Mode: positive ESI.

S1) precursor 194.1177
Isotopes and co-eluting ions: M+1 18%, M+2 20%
135.044; 999 C8H7O2+ (loss of C3H9N)
194.118; 926 precursor
58.065; 162 C3H8N+
107.049; 158 C7H7O+ (loss of C4H9NO)
188.925; 67
116.968; 31
ID: Tentatively (4-carboxyphenyl)methyl-trimethylazanium, C[N+](C)(C)Cc1ccc(C(=O)O)cc1 (C11H16NO2, [M]+). It comes off at 3.2 min. Collision energy 40.
Structure candidates for C11H16NO2 [M]+, most likely first: (4-carboxyphenyl)methyl-trimethylazanium, C[N+](C)(C)Cc1ccc(C(=O)O)cc1: 57% | (3-carboxyphenyl)methyl-trimethylazanium, C[N+](C)(C)Cc1cccc(C(=O)O)c1: 6% | not listed: 37%

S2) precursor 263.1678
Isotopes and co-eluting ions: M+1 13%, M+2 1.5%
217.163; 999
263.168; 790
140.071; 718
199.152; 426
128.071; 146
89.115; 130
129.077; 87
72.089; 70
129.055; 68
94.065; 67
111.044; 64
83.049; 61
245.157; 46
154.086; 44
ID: Neutral losses: CH2O2 to 217.163, CH2O2 + H2O to 199.152. It comes off at 3.2 min. Collision energy 40.

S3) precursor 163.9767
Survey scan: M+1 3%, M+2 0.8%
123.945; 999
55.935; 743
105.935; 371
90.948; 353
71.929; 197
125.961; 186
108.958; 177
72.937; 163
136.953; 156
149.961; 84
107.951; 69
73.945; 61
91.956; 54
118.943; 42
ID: Likely inorganic or metal-containing ion. It comes off at 3.2 min. Collision energy 40.

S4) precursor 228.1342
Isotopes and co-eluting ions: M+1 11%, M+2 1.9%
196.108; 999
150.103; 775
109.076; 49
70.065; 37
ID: Candidate ion formulas, none certain: C10H18N3O3+ (71% of fragment height). Top candidate: [M+H]+ of C10H17N3O3. Assuming C10H18N3O3+: fragment formulas: 196.108 C9H14N3O2+, 150.103 C8H12N3+, 109.076 C6H9N2+. Neutral losses: CH4O to 196.108. It comes off at 3.2 min. Collision energy 40.

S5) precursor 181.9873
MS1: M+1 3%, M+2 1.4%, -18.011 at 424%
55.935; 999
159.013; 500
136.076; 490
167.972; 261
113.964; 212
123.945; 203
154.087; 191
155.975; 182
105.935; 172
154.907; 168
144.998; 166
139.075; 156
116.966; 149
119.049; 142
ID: Likely inorganic or metal-containing ion. It comes off at 3.3 min. Collision energy 40.

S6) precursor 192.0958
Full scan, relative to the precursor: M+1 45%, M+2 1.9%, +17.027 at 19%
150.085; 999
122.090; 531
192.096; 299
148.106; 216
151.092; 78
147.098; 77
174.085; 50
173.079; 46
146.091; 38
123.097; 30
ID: Neutral losses: C2H2O to 150.085, CO2 to 148.106. It comes off at 3.3 min. Collision energy 40.

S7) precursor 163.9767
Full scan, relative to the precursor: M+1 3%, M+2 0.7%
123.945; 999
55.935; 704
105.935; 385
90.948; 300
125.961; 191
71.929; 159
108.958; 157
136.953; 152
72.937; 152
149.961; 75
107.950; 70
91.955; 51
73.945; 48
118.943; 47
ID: Likely inorganic or metal-containing ion. It comes off at 3.3 min. Collision energy 40.

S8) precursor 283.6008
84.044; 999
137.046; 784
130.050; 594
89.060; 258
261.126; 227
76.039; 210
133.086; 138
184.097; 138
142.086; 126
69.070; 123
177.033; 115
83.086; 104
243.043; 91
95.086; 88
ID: Likely multiply charged ion. Another ion of the same compound would help confirm this. The spectrum may be mixed. It comes off at 3.3 min. Collision energy 40.

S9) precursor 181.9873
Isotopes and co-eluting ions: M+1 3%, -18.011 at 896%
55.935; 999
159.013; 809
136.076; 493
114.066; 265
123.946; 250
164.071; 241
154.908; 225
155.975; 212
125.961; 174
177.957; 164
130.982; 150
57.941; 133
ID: Likely inorganic or metal-containing ion. It comes off at 3.4 min. Collision energy 40.

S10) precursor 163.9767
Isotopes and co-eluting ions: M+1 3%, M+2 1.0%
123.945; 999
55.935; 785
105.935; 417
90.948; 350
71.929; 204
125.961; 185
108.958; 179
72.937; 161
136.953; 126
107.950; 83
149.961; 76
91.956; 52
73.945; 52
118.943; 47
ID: Likely inorganic or metal-containing ion. It comes off at 3.4 min. Collision energy 40.

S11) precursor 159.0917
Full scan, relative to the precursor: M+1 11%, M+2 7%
132.081; 999 C9H10N+ (loss of HCN)
159.092; 954 precursor
130.065; 270 C9H8N+ (loss of CH3N)
142.065; 198 C10H8N+ (loss of NH3)
117.057; 154 C8H7N+•
115.054; 116 C9H7+ (loss of CH4N2)
118.065; 102 C8H8N+ (loss of C2H3N)
55.935; 81
146.961; 50
90.948; 48
131.974; 42
116.966; 40
130.982; 38
113.964; 35
ID: C10H11N2+; most likely C10H10N2 as [M+H]+. No structure assigned. It comes off at 3.4 min. Collision energy 40.
Structure candidates for C10H10N2 [M+H]+, most likely first: 1,2,3,4-tetrahydropyrrolo[2,3-b]indole, c1ccc2c3c([nH]c2c1)NCC3: 15% | not listed: 85%

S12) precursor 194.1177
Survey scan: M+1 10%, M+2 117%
135.044; 999 C8H7O2+ (loss of C3H9N)
194.118; 963 precursor
107.049; 195 C7H7O+ (loss of C4H9NO)
58.065; 169 C3H8N+
188.925; 61
ID: Tentatively (4-carboxyphenyl)methyl-trimethylazanium, C[N+](C)(C)Cc1ccc(C(=O)O)cc1 (C11H16NO2, [M]+). It comes off at 3.4 min. Collision energy 40.
Structure candidates for C11H16NO2 [M]+, most likely first: (4-carboxyphenyl)methyl-trimethylazanium, C[N+](C)(C)Cc1ccc(C(=O)O)cc1: 57% | (3-carboxyphenyl)methyl-trimethylazanium, C[N+](C)(C)Cc1cccc(C(=O)O)c1: 6% | not listed: 37%

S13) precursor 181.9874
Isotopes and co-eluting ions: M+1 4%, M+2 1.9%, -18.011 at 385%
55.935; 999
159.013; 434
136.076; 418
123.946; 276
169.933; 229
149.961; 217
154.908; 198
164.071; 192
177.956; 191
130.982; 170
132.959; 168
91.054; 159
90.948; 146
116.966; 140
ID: Likely inorganic or metal-containing ion. It comes off at 3.4 min. Collision energy 40.

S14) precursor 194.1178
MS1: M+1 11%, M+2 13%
135.044; 999 C8H7O2+ (loss of C3H9N)
194.118; 889 precursor
107.049; 185 C7H7O+ (loss of C4H9NO)
58.065; 169 C3H8N+
188.925; 61
116.968; 35
ID: Tentatively (4-carboxyphenyl)methyl-trimethylazanium, C[N+](C)(C)Cc1ccc(C(=O)O)cc1 (C11H16NO2, [M]+). It comes off at 3.5 min. Collision energy 40.
Structure candidates for C11H16NO2 [M]+, most likely first: (4-carboxyphenyl)methyl-trimethylazanium, C[N+](C)(C)Cc1ccc(C(=O)O)cc1: 57% | (3-carboxyphenyl)methyl-trimethylazanium, C[N+](C)(C)Cc1cccc(C(=O)O)c1: 6% | not listed: 37%

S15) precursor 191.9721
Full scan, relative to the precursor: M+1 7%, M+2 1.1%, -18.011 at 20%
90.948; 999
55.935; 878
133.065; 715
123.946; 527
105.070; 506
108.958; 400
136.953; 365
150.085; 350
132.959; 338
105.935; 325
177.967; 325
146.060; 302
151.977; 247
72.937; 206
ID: Likely inorganic or metal-containing ion. It comes off at 3.5 min. Collision energy 40.

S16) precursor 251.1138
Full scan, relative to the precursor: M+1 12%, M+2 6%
137.046; 999 C5H5N4O+
251.114; 319 precursor
69.070; 47 C5H9+
97.065; 43 C6H9O+
ID: C11H15N4O3+; most likely C11H14N4O3 as [M+H]+. No structure assigned. This scan alone may not settle the call. It comes off at 3.5 min. Collision energy 40.
Structure candidates for C11H14N4O3 [M+H]+, most likely first: O=C(O)CCCCCn1cnc2c(=O)[nH]cnc21 (in silico): 15% | Aristeromycin M, CC1CC(n2cnc3c(=O)[nH]cnc32)C(O)C1O: 5% | not listed: 80%

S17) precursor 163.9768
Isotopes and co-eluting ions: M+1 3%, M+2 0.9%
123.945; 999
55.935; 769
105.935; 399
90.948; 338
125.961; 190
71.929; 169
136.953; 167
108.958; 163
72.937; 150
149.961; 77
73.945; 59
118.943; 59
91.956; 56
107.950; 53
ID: Likely inorganic or metal-containing ion. It comes off at 3.5 min. Collision energy 40.

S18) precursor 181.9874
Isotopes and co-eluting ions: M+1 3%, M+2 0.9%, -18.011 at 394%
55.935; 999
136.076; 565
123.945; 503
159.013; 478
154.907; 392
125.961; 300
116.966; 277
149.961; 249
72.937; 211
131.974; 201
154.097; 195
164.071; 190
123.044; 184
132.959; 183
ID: Likely inorganic or metal-containing ion. It comes off at 3.5 min. Collision energy 40.

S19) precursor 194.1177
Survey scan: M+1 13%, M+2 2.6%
135.044; 999 C8H7O2+ (loss of C3H9N)
194.118; 959 precursor
107.049; 194 C7H7O+ (loss of C4H9NO)
58.065; 158 C3H8N+
188.925; 72
ID: Tentatively (4-carboxyphenyl)methyl-trimethylazanium, C[N+](C)(C)Cc1ccc(C(=O)O)cc1 (C11H16NO2, [M]+). It comes off at 3.5 min. Collision energy 40.
Structure candidates for C11H16NO2 [M]+, most likely first: (4-carboxyphenyl)methyl-trimethylazanium, C[N+](C)(C)Cc1ccc(C(=O)O)cc1: 57% | (3-carboxyphenyl)methyl-trimethylazanium, C[N+](C)(C)Cc1cccc(C(=O)O)c1: 6% | not listed: 37%

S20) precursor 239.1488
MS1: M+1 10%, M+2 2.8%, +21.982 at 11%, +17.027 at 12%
89.060; 999 C4H9O2+
133.086; 503 C6H13O3+
239.149; 112 precursor
81.070; 71 C6H9+
95.085; 56 C7H11+
186.866; 55
193.106; 49
151.096; 49 C6H15O4+ (loss of C4H8O2)
192.166; 46
177.112; 46 C8H17O4+ (loss of C2H6O2)
79.101; 44
135.913; 44
77.957; 41
ID: [M+H]+ of C10H22O6; probably pentaethylene glycol, OCCOCCOCCOCCOCCO or a near isomer. Likely class: Organooxygen compounds. It comes off at 3.5 min. Collision energy 40.
Structure candidates for C10H22O6 [M+H]+, most likely first: pentaethylene glycol, OCCOCCOCCOCCOCCO: 44% | not listed: 56%

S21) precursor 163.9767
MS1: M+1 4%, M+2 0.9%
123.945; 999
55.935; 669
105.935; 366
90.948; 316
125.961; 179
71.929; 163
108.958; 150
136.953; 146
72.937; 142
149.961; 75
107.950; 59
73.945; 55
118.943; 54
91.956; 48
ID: Likely inorganic or metal-containing ion. It comes off at 3.5 min. Collision energy 40.

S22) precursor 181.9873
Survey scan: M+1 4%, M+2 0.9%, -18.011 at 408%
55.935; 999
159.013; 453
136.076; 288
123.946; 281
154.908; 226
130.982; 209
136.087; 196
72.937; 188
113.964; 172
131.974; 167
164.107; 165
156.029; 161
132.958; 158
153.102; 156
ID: Likely inorganic or metal-containing ion. It comes off at 3.6 min. Collision energy 40.

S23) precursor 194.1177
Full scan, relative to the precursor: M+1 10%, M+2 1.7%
194.118; 999 precursor
135.044; 977 C8H7O2+ (loss of C3H9N)
107.049; 166 C7H7O+ (loss of C4H9NO)
58.065; 155 C3H8N+
188.925; 59
116.968; 29
ID: Tentatively (4-carboxyphenyl)methyl-trimethylazanium, C[N+](C)(C)Cc1ccc(C(=O)O)cc1 (C11H16NO2, [M]+). It comes off at 3.6 min. Collision energy 40.
Structure candidates for C11H16NO2 [M]+, most likely first: (4-carboxyphenyl)methyl-trimethylazanium, C[N+](C)(C)Cc1ccc(C(=O)O)cc1: 57% | (3-carboxyphenyl)methyl-trimethylazanium, C[N+](C)(C)Cc1cccc(C(=O)O)c1: 6% | not listed: 37%

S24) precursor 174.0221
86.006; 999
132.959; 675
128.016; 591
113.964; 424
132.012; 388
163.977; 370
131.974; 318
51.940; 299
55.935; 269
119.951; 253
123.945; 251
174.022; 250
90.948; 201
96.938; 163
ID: Ion formula C6H8NO3S+; adduct and structure open. The spectrum may be mixed. It comes off at 3.6 min. Collision energy 40.

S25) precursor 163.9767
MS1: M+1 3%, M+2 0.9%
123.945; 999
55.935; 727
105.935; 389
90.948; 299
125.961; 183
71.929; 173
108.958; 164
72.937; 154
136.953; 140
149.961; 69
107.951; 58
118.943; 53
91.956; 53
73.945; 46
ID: Likely inorganic or metal-containing ion. It comes off at 3.6 min. Collision energy 40.

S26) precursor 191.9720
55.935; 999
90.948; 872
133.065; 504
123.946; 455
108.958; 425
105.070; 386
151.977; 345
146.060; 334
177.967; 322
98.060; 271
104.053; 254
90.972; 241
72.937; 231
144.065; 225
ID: Likely inorganic or metal-containing ion. The spectrum may be mixed. It comes off at 3.6 min. Collision energy 40.

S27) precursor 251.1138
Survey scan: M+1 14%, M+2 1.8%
137.046; 999 C5H5N4O+
251.114; 466 precursor
69.070; 56 C5H9+
97.065; 42 C6H9O+
86.096; 34
233.103; 32
ID: C11H15N4O3+; most likely C11H14N4O3 as [M+H]+. No structure assigned. This scan alone may not settle the call. It comes off at 3.6 min. Collision energy 40.
Structure candidates for C11H14N4O3 [M+H]+, most likely first: O=C(O)CCCCCn1cnc2c(=O)[nH]cnc21 (in silico): 15% | Aristeromycin M, CC1CC(n2cnc3c(=O)[nH]cnc32)C(O)C1O: 5% | not listed: 80%

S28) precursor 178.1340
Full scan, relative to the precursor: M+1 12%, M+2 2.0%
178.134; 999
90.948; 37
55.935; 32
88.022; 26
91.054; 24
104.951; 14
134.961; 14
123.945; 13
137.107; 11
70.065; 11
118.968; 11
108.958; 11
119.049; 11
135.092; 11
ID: Tentative composition C10H16N3+. The call may need more than this one scan. It comes off at 3.6 min. Collision energy 40.

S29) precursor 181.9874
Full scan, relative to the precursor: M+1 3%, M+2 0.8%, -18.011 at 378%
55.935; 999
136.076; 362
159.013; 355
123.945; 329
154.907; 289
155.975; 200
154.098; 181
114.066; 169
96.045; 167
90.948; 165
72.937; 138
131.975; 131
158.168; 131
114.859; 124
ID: Likely inorganic or metal-containing ion. It comes off at 3.6 min. Collision energy 40.

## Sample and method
Sample origin: Homo sapiens
Instrument: Thermo Q Exactive HF-X Orbitrap
Run details: method: reversed phase C18, positive mode; material: monocytes (cultured cells); treatment: beta-glucan; sample source: Cultured cells; chromatography: Reversed phase; ACQUITY UPLC BEH C18 (100 x 2.1mm,1.7um)
Dataset: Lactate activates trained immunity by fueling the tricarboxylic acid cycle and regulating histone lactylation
